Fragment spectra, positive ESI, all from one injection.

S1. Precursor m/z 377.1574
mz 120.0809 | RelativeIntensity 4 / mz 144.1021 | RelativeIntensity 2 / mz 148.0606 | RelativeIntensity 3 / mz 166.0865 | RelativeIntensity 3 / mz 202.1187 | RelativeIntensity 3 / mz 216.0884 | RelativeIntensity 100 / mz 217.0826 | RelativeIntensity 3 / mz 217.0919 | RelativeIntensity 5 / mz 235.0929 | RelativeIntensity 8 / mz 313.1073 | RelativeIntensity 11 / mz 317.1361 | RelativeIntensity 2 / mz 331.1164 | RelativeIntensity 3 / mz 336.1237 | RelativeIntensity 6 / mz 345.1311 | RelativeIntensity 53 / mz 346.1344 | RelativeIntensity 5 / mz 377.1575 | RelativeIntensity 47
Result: Ion formula probably C16H21N6O5+. Retention 147 s.
Peak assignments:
216.0884 C10H10N5O+
235.0929 C9H11N6O2+
345.1311 C15H17N6O4+ (CH4O lost)
377.1575 C16H21N6O5+ (precursor)
Chance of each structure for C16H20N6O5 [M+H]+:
49% COC(=O)NC(CCc1c(C)nc2n(C)c3nc[nH]c3c(=O)n12)C(=O)OC
51% not listed

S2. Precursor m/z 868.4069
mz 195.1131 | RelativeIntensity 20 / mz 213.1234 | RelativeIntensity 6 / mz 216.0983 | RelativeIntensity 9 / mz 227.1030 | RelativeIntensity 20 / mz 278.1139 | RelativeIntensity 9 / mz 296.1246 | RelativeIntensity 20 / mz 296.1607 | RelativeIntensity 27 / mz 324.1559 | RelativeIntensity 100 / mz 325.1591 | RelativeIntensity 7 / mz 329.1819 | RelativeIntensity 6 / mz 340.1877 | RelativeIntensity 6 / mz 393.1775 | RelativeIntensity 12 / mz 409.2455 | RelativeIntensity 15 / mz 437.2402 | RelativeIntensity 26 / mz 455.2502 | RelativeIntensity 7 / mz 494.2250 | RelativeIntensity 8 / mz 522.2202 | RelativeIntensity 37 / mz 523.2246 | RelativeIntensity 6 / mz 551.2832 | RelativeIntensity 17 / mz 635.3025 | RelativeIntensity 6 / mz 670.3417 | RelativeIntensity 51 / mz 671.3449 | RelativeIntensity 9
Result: Ion formula probably C37H58N9O15+. This scan alone may not settle the call. Retention 149 s.
Peak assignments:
195.1131 C10H15N2O2+
213.1234 C10H17N2O3+

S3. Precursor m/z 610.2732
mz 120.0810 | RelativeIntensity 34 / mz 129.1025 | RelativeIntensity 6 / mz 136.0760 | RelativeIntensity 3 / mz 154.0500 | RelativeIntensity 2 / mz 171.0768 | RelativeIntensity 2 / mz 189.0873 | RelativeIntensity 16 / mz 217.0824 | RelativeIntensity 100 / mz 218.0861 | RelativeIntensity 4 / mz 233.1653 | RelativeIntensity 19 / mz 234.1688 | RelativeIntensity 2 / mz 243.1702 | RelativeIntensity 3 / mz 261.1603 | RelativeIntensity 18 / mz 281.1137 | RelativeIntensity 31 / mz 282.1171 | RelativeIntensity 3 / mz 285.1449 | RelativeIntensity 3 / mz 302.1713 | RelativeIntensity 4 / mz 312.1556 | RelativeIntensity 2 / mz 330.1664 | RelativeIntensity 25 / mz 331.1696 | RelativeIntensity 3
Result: Ion formula probably C27H40N5O11+. Retention 150 s.
Peak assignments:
120.0810 C8H10N+
129.1025 C6H13N2O+
189.0873 C7H13N2O4+
217.0824 C8H13N2O5+
233.1653 C14H21N2O+
261.1603 C15H21N2O2+
281.1137 C13H17N2O5+
330.1664 C14H24N3O6+
Chance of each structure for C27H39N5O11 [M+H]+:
10% CCC(C)C(NC(=O)C(CC(=O)O)NC(=O)C(N)C(C)O)C(=O)NC(CC(=O)O)C(=O)NC(Cc1ccccc1)C(=O)O (in silico)
4% CC(C)C(NC(=O)C(Cc1ccccc1)NC(=O)C(CO)NC(=O)C(CCC(=O)O)NC(=O)C(N)CCC(=O)O)C(=O)O
86% not listed

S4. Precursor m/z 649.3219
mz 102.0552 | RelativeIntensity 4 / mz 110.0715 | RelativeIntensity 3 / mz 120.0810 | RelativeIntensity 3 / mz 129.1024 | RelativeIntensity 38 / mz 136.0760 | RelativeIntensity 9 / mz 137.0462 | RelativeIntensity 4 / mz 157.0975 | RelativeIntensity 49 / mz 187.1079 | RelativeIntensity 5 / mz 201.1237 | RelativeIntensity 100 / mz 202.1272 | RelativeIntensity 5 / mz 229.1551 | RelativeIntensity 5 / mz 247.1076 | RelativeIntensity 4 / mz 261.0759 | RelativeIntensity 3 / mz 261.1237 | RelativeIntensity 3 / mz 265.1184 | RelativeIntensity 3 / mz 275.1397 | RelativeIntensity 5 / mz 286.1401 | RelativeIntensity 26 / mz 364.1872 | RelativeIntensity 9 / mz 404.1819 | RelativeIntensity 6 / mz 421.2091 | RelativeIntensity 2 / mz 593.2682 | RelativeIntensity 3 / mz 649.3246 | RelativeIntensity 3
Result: By mass alone: 136.0760 C8H10NO+, 129.1024 C6H13N2O+. Retention 151 s.

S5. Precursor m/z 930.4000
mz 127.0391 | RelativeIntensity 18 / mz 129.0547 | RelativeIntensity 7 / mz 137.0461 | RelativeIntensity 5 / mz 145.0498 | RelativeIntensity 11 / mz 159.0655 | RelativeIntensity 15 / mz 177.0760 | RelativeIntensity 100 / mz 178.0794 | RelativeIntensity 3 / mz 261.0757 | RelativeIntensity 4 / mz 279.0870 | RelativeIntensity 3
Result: By mass alone: 129.0547 C6H9O3+, 127.0391 C6H7O3+. Retention 153 s.

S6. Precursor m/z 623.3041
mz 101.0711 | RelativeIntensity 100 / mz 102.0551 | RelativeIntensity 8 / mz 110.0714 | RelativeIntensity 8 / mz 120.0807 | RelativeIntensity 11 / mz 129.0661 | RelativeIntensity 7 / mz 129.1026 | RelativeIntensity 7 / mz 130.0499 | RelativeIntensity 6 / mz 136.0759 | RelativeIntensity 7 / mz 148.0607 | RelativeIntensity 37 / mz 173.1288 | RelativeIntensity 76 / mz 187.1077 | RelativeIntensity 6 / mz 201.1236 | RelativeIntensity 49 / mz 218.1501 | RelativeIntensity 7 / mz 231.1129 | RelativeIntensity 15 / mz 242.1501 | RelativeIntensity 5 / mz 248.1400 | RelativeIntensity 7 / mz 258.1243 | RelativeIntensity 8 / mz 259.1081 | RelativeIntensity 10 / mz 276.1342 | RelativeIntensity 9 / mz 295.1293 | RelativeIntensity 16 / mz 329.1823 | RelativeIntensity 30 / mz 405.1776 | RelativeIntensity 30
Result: By mass alone: 136.0759 C8H10NO+, 130.0499 C5H8NO3+, 129.1026 C6H13N2O+, 129.0661 C5H9N2O2+, 120.0807 C8H10N+, 102.0551 C4H8NO2+, 101.0711 C4H9N2O+. Retention 158 s.

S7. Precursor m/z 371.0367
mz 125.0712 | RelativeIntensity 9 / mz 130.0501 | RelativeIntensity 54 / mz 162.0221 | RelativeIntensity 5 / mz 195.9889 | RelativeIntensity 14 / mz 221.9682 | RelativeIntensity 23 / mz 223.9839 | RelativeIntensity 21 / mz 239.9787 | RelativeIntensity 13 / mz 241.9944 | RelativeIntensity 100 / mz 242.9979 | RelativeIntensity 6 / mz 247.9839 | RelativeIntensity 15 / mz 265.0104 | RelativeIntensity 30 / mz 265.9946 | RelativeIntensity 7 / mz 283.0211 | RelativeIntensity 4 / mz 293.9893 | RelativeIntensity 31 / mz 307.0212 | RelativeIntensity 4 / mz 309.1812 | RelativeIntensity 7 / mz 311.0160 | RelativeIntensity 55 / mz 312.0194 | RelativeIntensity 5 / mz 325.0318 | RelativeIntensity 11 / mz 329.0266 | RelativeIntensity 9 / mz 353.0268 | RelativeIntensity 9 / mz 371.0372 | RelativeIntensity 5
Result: Tentative formulas, best first: C14H15N2O6S2+ (94% of fragment height). Top candidate: [M+H]+ of C14H14N2O6S2. If C14H15N2O6S2+: fragment formulas: 353.0268 C14H13N2O5S2+, 329.0266 C12H13N2O5S2+, 325.0318 C13H13N2O4S2+, 311.0160 C12H11N2O4S2+, 307.0212 C13H11N2O3S2+, 293.9893 C12H8NO4S2+, 283.0211 C11H11N2O3S2+, 265.9946 C11H8NO3S2+, 265.0104 C11H9N2O2S2+, 247.9839 C11H6NO2S2+, 241.9944 C9H8NO3S2+, 239.9787 C9H6NO3S2+, 223.9839 C9H6NO2S2+, 195.9889 C8H6NOS2+, 162.0221 C5H8NO3S+, 130.0501 C5H8NO3+, 125.0712 C6H9N2O+. Mass differences fit CH2O2 to 325.0318, C2H4O2 to 311.0160, C5H7NO3 to 241.9944. Retention 159 s.

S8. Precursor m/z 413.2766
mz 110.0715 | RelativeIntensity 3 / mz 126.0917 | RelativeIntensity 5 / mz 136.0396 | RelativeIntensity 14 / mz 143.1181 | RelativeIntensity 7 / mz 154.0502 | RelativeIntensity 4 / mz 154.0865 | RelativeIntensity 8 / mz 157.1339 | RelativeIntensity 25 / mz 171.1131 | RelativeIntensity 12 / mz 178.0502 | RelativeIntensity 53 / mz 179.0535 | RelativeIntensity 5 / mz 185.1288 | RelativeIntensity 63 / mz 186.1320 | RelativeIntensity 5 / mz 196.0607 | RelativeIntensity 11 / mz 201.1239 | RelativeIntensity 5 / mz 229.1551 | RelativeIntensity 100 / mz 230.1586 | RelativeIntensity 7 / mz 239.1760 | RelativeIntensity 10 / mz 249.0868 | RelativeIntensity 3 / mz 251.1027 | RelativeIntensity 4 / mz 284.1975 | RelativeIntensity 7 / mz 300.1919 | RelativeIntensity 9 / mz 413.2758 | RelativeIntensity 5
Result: Ion formula probably C20H37N4O5+. Retention 162 s.
Peak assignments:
126.0917 C7H12NO+
136.0396 C7H6NO2+
143.1181 C7H15N2O+
154.0502 C7H8NO3+
154.0865 C8H12NO2+
157.1339 C8H17N2O+
171.1131 C8H15N2O2+
178.0502 C9H8NO3+
185.1288 C9H17N2O2+
196.0607 C9H10NO4+
201.1239 C9H17N2O3+
229.1551 C11H21N2O3+
239.1760 C13H23N2O2+
284.1975 C14H26N3O3+
300.1919 C14H26N3O4+
413.2758 C20H37N4O5+ (precursor)

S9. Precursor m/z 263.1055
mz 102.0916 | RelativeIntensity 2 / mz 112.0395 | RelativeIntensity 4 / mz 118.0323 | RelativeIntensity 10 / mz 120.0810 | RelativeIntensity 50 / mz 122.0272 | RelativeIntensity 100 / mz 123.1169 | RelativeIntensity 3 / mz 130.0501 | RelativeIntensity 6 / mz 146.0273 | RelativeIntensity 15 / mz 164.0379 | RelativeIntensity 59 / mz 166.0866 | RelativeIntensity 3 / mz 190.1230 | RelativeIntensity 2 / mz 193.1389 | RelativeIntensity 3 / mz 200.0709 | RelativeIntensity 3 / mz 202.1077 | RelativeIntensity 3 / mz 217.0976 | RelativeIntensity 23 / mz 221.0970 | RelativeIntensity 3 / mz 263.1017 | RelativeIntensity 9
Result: Ion C10H19N2O4S+, likely [M+H]+ of C10H18N2O4S; structure open. Retention 162 s.
Peak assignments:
118.0323 C4H8NOS+
120.0810 C8H10N+
122.0272 C3H8NO2S+
130.0501 C5H8NO3+
146.0273 C5H8NO2S+
164.0379 C5H10NO3S+ (C5H9NO lost)

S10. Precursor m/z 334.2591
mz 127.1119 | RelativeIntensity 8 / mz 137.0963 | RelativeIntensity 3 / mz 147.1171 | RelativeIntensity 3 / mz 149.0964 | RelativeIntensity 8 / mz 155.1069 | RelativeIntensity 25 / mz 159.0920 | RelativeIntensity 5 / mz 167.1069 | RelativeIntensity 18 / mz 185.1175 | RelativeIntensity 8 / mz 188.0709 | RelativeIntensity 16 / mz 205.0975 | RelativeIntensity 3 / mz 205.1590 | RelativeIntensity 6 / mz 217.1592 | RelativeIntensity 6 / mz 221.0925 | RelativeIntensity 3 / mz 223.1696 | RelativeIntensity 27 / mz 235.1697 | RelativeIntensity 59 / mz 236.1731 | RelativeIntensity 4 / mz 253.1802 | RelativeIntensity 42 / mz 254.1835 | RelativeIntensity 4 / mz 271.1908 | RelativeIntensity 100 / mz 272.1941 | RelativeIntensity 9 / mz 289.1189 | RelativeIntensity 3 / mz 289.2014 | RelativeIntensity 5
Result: Ion C17H36NO5+, likely [M+NH4]+ of C17H32O5; structure open. Retention 163 s.
Peak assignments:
127.1119 C8H15O+
149.0964 C10H13O+
155.1069 C9H15O2+
167.1069 C10H15O2+
205.1590 C14H21O+
217.1592 C15H21O+
223.1696 C14H23O2+
235.1697 C15H23O2+ (C2H13NO3 lost)
253.1802 C15H25O3+ (C2H11NO2 lost)
271.1908 C15H27O4+ (C2H9NO lost)
289.2014 C15H29O5+ (C2H7N lost)

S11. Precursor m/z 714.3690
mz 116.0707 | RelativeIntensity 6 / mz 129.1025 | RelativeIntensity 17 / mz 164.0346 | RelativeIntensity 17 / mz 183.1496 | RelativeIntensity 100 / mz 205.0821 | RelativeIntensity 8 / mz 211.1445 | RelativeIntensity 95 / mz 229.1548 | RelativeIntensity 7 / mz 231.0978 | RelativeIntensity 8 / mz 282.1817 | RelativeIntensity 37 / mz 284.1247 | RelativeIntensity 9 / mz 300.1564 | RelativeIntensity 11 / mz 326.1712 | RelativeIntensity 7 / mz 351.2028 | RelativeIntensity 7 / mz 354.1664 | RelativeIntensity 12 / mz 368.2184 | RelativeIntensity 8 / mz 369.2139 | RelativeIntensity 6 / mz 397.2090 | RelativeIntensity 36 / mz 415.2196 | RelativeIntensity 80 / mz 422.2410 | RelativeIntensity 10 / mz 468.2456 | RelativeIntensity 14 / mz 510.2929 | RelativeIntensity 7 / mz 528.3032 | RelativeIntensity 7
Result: By mass alone: 129.1025 C6H13N2O+, 116.0707 C5H10NO2+. Retention 164 s.

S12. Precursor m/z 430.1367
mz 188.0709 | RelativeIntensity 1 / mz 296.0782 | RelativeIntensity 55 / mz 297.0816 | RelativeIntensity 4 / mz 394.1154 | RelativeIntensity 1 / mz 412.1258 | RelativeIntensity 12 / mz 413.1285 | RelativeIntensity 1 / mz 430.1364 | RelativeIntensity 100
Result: [M+H]+ of C19H19N5O7; best candidate, uncertain: O=c1[nH]c(=O)c2nc(-c3c[nH]c4ccccc34)c(=O)n(CC(O)C(O)C(O)CO)c2[nH]1. Likely class: Pteridines and derivatives. Retention 164 s.
Peak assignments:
296.0782 C14H10N5O3+
412.1258 C19H18N5O6+ (H2O lost)
430.1364 C19H20N5O7+ (precursor)
Chance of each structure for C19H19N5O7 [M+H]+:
63% O=c1[nH]c(=O)c2nc(-c3c[nH]c4ccccc34)c(=O)n(CC(O)C(O)C(O)CO)c2[nH]1
37% not listed

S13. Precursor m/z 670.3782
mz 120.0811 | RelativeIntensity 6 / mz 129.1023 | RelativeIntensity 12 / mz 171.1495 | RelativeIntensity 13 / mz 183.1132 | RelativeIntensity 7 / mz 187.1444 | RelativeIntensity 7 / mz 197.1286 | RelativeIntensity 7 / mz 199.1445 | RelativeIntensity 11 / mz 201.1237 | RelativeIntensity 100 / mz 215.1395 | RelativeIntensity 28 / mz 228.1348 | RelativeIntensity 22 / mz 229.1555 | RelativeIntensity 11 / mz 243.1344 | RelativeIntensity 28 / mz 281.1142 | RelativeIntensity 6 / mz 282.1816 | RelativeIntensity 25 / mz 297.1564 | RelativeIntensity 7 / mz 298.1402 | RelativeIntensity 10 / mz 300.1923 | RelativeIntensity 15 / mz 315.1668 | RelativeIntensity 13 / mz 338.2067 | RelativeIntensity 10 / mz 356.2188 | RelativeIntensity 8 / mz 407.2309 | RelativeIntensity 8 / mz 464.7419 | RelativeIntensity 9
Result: By mass alone: 171.1495 C9H19N2O+, 129.1023 C6H13N2O+, 120.0811 C8H10N+. Retention 165 s.

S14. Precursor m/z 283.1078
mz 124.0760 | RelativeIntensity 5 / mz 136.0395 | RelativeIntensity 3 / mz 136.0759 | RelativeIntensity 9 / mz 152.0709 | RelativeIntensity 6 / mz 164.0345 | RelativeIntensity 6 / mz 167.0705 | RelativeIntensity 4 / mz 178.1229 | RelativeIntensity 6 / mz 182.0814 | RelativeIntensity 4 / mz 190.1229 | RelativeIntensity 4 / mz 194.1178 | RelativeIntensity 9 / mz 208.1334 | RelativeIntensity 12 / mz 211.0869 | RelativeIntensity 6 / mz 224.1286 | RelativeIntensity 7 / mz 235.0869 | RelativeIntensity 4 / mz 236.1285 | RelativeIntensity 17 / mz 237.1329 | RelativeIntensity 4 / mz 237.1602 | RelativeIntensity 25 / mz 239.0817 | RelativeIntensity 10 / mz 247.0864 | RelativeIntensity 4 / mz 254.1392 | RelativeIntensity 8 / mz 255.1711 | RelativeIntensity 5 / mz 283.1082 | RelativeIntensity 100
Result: Ion formula probably C16H15N2O3+. This scan alone may not settle the call. Retention 165 s.

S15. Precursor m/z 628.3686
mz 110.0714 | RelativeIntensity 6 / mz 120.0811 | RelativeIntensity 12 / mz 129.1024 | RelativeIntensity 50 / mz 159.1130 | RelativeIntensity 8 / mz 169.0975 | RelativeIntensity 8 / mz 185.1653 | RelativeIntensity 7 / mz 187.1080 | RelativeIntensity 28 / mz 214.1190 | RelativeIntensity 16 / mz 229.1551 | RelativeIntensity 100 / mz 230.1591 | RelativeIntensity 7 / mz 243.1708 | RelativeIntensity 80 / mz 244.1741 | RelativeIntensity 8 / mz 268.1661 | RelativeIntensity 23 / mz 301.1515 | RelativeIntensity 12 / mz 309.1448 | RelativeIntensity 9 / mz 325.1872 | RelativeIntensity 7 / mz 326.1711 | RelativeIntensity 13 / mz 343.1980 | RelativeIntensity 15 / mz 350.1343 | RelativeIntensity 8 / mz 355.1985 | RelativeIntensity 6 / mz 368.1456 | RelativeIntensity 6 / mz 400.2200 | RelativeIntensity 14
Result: By mass alone: 159.1130 C7H15N2O2+, 129.1024 C6H13N2O+, 120.0811 C8H10N+. Retention 167 s.

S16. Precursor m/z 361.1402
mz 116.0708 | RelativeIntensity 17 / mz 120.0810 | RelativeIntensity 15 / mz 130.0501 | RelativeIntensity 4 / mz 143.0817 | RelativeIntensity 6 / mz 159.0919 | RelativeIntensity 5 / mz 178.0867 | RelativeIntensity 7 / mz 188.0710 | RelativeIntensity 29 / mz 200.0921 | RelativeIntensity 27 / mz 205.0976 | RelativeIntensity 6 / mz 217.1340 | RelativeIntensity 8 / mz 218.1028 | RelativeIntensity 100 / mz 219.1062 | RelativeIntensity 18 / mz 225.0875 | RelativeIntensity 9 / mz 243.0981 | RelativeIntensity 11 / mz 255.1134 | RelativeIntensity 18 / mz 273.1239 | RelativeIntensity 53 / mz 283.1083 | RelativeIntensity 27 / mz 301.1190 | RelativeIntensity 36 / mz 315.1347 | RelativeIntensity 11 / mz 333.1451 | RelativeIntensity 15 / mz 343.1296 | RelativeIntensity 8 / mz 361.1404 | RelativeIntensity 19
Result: Ion formula probably C18H21N2O6+. Retention 167 s.
Peak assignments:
116.0708 C5H10NO2+
120.0810 C8H10N+
130.0501 C5H8NO3+
143.0817 C6H11N2O2+
159.0919 C10H11N2+
178.0867 C10H12NO2+
188.0710 C11H10NO2+
200.0921 C9H14NO4+
205.0976 C11H13N2O2+
217.1340 C13H17N2O+
218.1028 C9H16NO5+
225.0875 C10H13N2O4+
243.0981 C10H15N2O5+
255.1134 C15H15N2O2+
273.1239 C15H17N2O3+ (C3H4O3 lost)
283.1083 C16H15N2O3+ (C2H6O3 lost)
301.1190 C16H17N2O4+ (C2H4O2 lost)
315.1347 C17H19N2O4+ (CH2O2 lost)
333.1451 C17H21N2O5+ (CO lost)
343.1296 C18H19N2O5+ (H2O lost)
361.1404 C18H21N2O6+ (precursor)

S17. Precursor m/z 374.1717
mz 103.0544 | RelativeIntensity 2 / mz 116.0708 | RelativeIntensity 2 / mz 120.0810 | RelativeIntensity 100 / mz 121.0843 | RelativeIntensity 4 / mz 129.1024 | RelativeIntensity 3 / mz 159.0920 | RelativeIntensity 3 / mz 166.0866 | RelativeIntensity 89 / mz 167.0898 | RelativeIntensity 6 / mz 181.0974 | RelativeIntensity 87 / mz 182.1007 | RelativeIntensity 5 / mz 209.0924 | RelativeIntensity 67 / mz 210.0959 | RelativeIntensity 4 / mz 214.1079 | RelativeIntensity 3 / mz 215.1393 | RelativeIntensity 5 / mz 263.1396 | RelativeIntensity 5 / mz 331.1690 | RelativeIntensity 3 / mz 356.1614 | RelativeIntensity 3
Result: Ion C19H24N3O5+, likely [M+H]+ of C19H23N3O5; structure open. Retention 168 s.
Peak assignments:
120.0810 C8H10N+
166.0866 C9H12NO2+
181.0974 C9H13N2O2+
209.0924 C10H13N2O3+
215.1393 C10H19N2O3+
263.1396 C14H19N2O3+
Chance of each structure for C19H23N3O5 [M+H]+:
12% O=C1CCC(C(=O)N2CCCC2C(=O)NC(Cc2ccccc2)C(=O)O)N1 (in silico)
5% O=C1CCC(C(=O)NC(Cc2ccccc2)C(=O)N2CCCC2C(=O)O)N1
83% not listed

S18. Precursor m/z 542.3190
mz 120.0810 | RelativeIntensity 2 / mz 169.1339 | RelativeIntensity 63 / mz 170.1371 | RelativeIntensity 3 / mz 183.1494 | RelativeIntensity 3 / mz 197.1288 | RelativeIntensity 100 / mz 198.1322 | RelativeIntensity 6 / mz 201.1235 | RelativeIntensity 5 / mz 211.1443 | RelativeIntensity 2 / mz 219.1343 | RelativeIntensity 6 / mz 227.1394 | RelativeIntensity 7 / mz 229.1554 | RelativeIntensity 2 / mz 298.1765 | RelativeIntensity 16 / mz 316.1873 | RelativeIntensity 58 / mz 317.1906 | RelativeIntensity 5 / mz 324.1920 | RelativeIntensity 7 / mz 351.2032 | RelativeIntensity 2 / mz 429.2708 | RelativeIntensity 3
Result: Ion C25H44N5O8+, likely [M+H]+ of C25H43N5O8; structure open. This scan alone may not settle the call. Retention 168 s.
Peak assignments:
169.1339 C9H17N2O+
197.1288 C10H17N2O2+
201.1235 C9H17N2O3+
219.1343 C9H19N2O4+
227.1394 C11H19N2O3+
298.1765 C14H24N3O4+
316.1873 C14H26N3O5+
324.1920 C16H26N3O4+

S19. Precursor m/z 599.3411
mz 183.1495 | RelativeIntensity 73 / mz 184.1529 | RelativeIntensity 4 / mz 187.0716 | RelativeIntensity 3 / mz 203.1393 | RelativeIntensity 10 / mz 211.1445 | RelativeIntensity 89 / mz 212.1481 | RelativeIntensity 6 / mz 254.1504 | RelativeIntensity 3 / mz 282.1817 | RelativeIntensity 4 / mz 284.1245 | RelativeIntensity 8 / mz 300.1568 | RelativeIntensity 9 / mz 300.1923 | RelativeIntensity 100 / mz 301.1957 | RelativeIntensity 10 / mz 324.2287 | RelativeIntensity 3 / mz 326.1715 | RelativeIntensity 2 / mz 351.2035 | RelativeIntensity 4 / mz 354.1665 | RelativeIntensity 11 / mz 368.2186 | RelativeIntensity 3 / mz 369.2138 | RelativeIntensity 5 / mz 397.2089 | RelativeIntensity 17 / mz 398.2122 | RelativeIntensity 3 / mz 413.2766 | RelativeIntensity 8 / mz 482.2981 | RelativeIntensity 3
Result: Ion formula probably C27H47N6O9+. Retention 168 s.
Peak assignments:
183.1495 C10H19N2O+
203.1393 C9H19N2O3+
211.1445 C11H19N2O2+
284.1245 C12H18N3O5+
300.1923 C14H26N3O4+
354.1665 C16H24N3O6+
397.2089 C18H29N4O6+
Chance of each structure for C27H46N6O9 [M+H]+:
7% CCC(C)C(NC(=O)C(C)NC(=O)C(NC(=O)C1CCCN1C(=O)C(CCC(=O)O)NC(=O)CN)C(C)CC)C(=O)O
3% CC(C)CC(NC(=O)C(CC(C)C)NC(=O)C1CCCN1)C(=O)NCC(=O)NC(CCC(=O)O)C(=O)NC(C)C(=O)O (in silico)
90% not listed

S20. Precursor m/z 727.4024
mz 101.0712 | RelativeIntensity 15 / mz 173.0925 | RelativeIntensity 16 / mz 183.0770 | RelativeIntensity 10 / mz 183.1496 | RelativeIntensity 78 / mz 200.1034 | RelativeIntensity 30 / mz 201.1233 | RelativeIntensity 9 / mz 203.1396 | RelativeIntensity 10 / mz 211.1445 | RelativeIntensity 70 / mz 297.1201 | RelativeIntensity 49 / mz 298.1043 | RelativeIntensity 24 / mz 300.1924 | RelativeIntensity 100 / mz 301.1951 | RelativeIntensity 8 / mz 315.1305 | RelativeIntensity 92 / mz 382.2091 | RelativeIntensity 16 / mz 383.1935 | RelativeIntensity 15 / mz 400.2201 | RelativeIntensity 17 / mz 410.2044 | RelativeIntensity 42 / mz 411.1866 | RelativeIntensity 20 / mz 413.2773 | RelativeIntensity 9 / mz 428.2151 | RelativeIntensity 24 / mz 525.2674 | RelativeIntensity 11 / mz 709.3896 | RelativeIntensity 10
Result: Ion C32H55N8O11+, likely [M+H]+ of C32H54N8O11; structure open. This scan alone may not settle the call. Retention 170 s.
Peak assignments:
101.0712 C4H9N2O+
173.0925 C7H13N2O3+
183.0770 C8H11N2O3+
183.1496 C10H19N2O+
200.1034 C8H14N3O3+
201.1233 C9H17N2O3+
203.1396 C9H19N2O3+
211.1445 C11H19N2O2+
400.2201 C17H30N5O6+
428.2151 C18H30N5O7+
709.3896 C32H53N8O10+ (H2O lost)

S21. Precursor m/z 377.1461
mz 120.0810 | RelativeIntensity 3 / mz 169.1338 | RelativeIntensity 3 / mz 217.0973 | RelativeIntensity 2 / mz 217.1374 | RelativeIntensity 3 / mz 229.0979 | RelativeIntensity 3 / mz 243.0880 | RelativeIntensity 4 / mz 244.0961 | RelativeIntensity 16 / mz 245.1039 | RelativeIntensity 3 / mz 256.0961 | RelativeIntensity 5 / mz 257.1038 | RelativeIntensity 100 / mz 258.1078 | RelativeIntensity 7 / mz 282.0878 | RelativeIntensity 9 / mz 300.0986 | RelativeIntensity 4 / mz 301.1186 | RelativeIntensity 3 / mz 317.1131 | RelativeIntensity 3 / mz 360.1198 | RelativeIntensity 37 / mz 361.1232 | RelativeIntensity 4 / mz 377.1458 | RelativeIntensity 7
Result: Likely Riboflavin, Cc1cc2nc3c(=O)[nH]c(=O)nc-3n(CC(O)C(O)C(O)CO)c2cc1C (C17H20N4O6, [M+H]+). Likely class: Pteridines and derivatives. Retention 181 s.
Peak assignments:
244.0961 C14H14NO3+
256.0961 C15H14NO3+
257.1038 C13H13N4O2+ (piece *Cn1c2nc(=O)[nH]c(=O)c-2nc2cc(C)c(C)cc21)
282.0878 C15H12N3O3+ (C2H9NO3 lost)
360.1198 C17H18N3O6+ (NH3 lost)
377.1458 C17H21N4O6+ (precursor)
Chance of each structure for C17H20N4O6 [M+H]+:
79% Riboflavin, Cc1cc2nc3c(=O)[nH]c(=O)nc-3n(CC(O)C(O)C(O)CO)c2cc1C
21% not listed

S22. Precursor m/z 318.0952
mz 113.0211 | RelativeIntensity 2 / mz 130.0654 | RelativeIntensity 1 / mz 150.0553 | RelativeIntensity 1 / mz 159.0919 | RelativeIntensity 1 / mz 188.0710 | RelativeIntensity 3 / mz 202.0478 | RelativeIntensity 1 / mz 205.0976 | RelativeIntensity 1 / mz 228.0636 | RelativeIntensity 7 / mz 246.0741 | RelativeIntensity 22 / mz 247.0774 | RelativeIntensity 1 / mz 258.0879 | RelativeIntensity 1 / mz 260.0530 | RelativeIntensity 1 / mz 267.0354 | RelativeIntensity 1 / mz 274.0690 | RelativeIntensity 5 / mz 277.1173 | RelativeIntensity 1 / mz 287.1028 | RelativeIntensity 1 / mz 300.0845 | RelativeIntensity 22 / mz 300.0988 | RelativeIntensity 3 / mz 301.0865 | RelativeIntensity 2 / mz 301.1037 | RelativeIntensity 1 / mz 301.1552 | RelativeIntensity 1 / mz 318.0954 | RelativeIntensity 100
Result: Ion C14H17NNaO6+, likely [M+Na]+ of C14H17NO6; structure open. Retention 185 s.
Peak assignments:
113.0211 C3H6NaO3+
150.0553 C8H8NO2+
188.0710 C11H10NO2+
228.0636 C11H11NNaO3+ (C3H6O3 lost)
246.0741 C11H13NNaO4+ (C3H4O2 lost)
274.0690 C12H13NNaO5+ (C2H4O lost)
300.0845 C14H15NNaO5+ (H2O lost)
318.0954 C14H17NNaO6+ (precursor)

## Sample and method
Organism or sample type: Streptomyces sp.
MS platform: Q Exactive
Medium: ISP-2 agar
Time: 14 days
Extract: methanol
Material: culture extract
Method: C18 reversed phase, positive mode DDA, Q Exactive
Study: 100 actinobacteria strains in ISP-2 media
Keywords: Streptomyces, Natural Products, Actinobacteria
